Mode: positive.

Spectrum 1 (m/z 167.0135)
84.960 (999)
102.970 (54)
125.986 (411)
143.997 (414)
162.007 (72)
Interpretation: Likely inorganic or metal-containing ion. Elutes at 0.7 min.

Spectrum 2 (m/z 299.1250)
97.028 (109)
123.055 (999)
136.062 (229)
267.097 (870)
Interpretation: C13H19N2O6+; most likely C13H19N2O6 as [M]+. No structure assigned. Elutes at 1.1 min.
Ranked candidates for C13H19N2O6 [M]+: COC1OC(C[n+]2cccc(C(N)=O)c2)C(O)C(O)C1O (in silico) 16%; COC1OC(CO)C(O)C(O)C1[n+]1cccc(C(N)=O)c1 (in silico) 4%; other 80%
Fragment ions: 97.028 C5H5O2+; 123.055 C6H7N2O+; 136.062 C4H10NO4+

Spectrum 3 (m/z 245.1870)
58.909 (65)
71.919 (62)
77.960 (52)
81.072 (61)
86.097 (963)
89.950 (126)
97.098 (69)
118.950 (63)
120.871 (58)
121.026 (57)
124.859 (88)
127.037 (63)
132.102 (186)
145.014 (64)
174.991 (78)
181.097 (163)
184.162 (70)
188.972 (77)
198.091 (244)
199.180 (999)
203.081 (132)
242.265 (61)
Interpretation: Ion formula probably C12H25N2O3+. This spectrum alone may not be enough to confirm it. Elutes at 1.4 min.
Ranked candidates for C12H24N2O3 [M+H]+: Leucylleucine, CC(C)CC(N)C(=O)NC(CC(C)C)C(=O)O 21%; H-Leu-Ile-OH, CCC(C)C(NC(=O)C(N)CC(C)C)C(=O)O 3%; other 76%
Fragment ions: 86.097 C5H12N+; 132.102 C6H14NO2+; 199.180 C11H23N2O+

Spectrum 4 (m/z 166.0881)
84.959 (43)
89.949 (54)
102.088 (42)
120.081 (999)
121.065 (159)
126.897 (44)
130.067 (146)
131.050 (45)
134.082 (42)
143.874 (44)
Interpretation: Mass differences fit 2 H2O to 130.067. Small ions: 121.065 C8H9O+, 120.081 C8H10N+. Elutes at 2.2 min.

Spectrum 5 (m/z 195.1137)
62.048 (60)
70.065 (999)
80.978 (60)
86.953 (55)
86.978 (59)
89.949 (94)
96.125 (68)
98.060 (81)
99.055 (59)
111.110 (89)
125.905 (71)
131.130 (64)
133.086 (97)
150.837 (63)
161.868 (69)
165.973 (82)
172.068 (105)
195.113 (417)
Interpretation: C10H15N2O2+; most likely C10H14N2O2 as [M+H]+. No structure assigned. Elutes at 2.4 min.
Ranked candidates for C10H14N2O2 [M+H]+: O=C1C2CCCN2C(=O)C2CCCN12 46%; other 54%
Fragment ions: 70.065 C4H8N+; 98.060 C5H8NO+; 99.055 C4H7N2O+; 195.113 C10H15N2O2+ (precursor)

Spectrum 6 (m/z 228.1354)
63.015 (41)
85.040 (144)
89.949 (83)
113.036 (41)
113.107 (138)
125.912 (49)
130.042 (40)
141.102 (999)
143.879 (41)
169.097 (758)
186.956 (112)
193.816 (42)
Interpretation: C10H18N3O3+; most likely C10H17N3O3 as [M+H]+. No structure assigned. Elutes at 2.5 min.
Ranked candidates for C10H17N3O3 [M+H]+: CC(C)CC1NC(=O)C(CC(N)=O)NC1=O 25%; Cordycedipeptide A, CCC(C)C1NC(=O)C(CC(N)=O)NC1=O 7%; other 68%
Fragment ions: 85.040 C3H5N2O+; 113.107 C6H13N2+; 141.102 C7H13N2O+; 169.097 C8H13N2O2+

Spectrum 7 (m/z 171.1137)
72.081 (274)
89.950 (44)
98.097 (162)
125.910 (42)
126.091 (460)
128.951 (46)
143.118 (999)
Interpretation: C8H15N2O2+; most likely C8H14N2O2 as [M+H]+. No structure assigned. Elutes at 2.9 min.
Ranked candidates for C8H14N2O2 [M+H]+: 2-methyl-5-propan-2-yl-2,5-dihydropyrazine-3,6-diol, CC1N=C(O)C(C(C)C)N=C1O 43%; 3-ethyl-3,6-dimethylpiperazine-2,5-dione, CCC1(C)NC(=O)C(C)NC1=O 5%; other 52%
Fragment ions: 72.081 C4H10N+; 98.097 C6H12N+; 126.091 C7H12NO+; 143.118 C7H15N2O+

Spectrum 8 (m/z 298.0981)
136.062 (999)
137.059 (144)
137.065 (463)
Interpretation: [M+H]+ of C11H15N5O3S, probably 5'-methylthioadenosine, CSCC1OC(n2cnc3c(N)ncnc32)C(O)C1O. Elutes at 2.9 min.
Ranked candidates for C11H15N5O3S [M+H]+: 5'-methylthioadenosine, CSCC1OC(n2cnc3c(N)ncnc32)C(O)C1O 90%; other 10%
Fragment ions: 136.062 C5H6N5+ protonated adenine; 137.059 C8H9O2+

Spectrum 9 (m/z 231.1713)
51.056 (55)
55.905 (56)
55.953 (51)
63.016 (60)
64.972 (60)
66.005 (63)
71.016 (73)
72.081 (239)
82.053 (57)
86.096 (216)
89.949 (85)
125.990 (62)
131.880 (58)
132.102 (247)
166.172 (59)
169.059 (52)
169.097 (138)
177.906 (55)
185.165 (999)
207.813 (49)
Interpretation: C11H23N2O3+; most likely C11H22N2O3 as [M+H]+. No structure assigned. Likely class: Carboxylic acids and derivatives. Elutes at 3.2 min.
Ranked candidates for C11H22N2O3 [M+H]+: Valylleucine, CC(C)CC(NC(=O)C(N)C(C)C)C(=O)O 27%; 2-(2-aminopentanoylamino)-3-methylpentanoic acid, CCCC(N)C(=O)NC(C(=O)O)C(C)CC (in silico) 5%; Leucylvaline, CC(C)CC(N)C(=O)NC(C(=O)O)C(C)C 5%; ValylIsoleucine, CCC(C)C(NC(=O)C(N)C(C)C)C(=O)O 4%; other 59%
Fragment ions: 72.081 C4H10N+; 86.096 C5H12N+; 132.102 C6H14NO2+; 169.097 C8H13N2O2+; 185.165 C10H21N2O+

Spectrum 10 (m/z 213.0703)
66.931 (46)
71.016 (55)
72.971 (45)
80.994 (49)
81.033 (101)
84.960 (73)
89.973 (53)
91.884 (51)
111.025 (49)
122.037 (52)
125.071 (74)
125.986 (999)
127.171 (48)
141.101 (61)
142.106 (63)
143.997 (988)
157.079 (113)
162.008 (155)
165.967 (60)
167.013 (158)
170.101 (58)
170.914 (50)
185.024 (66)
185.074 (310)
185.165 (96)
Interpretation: Mass differences fit CO to 185.074. Small ions: 125.071 C6H9N2O+, 81.033 C5H5O+. Elutes at 3.8 min.

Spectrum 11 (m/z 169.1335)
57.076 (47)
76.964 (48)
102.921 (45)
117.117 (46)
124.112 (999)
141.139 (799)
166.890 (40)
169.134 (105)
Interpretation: Ion formula probably C9H17N2O+. A better scan would help confirm this. Elutes at 4.0 min.
Fragment ions: 124.112 C8H14N+; 141.139 C8H17N2+; 169.134 C9H17N2O+ (precursor)

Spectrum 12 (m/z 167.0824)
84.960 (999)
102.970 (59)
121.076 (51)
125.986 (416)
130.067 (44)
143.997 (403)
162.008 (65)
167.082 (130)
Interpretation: Ion formula probably C8H11N2O2+. This spectrum alone may not be enough to confirm it. Some main peaks are unassigned, so the spectrum may be mixed. Elutes at 4.1 min.

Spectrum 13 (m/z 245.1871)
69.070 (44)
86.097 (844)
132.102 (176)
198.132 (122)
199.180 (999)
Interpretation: [M+H]+ of C12H24N2O3; a weak lead is Isoleucylisoleucine, CCC(C)C(N)C(=O)NC(C(=O)O)C(C)CC or something close to it. Likely class: Carboxylic acids and derivatives. Elutes at 4.6 min.
Ranked candidates for C12H24N2O3 [M+H]+: H-Leu-Ile-OH, CCC(C)C(NC(=O)C(N)CC(C)C)C(=O)O 7%; Isoleucylisoleucine, CCC(C)C(N)C(=O)NC(C(=O)O)C(C)CC 7%; Leucylleucine, CC(C)CC(N)C(=O)NC(CC(C)C)C(=O)O 5%; H-Ile-Leu-OH, CCC(C)C(N)C(=O)NC(CC(C)C)C(=O)O 4%; other 77%
Fragment ions: 69.070 C5H9+; 86.097 C5H12N+; 132.102 C6H14NO2+; 199.180 C11H23N2O+

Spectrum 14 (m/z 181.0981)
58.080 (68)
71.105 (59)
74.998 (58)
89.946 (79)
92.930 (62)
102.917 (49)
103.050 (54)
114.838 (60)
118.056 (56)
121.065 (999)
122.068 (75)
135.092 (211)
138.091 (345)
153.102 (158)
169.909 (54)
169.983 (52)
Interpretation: Ion formula probably C9H13N2O2+. This spectrum alone may not be enough to confirm it. Elutes at 4.9 min.
Fragment ions: 103.050 C3H7N2O2+; 121.065 C8H9O+; 135.092 C8H11N2+; 138.091 C8H12NO+; 153.102 C8H13N2O+

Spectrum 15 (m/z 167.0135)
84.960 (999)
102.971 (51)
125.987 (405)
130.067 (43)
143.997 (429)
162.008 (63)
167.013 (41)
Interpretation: Likely inorganic or metal-containing ion. Elutes at 5.0 min.

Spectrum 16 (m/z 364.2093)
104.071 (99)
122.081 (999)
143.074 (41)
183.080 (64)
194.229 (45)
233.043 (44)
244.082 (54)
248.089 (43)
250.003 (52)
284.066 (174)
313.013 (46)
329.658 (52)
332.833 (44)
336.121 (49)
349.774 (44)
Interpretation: Small ions: 122.081 C4H12NO3+, 104.071 C4H10NO2+. Elutes at 5.4 min.

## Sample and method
Species: Pseudomonas
Strain: KRD198
Dataset: Awakening ancient polar Actinobacteria: diversity, evolution and specialized metabolite potential
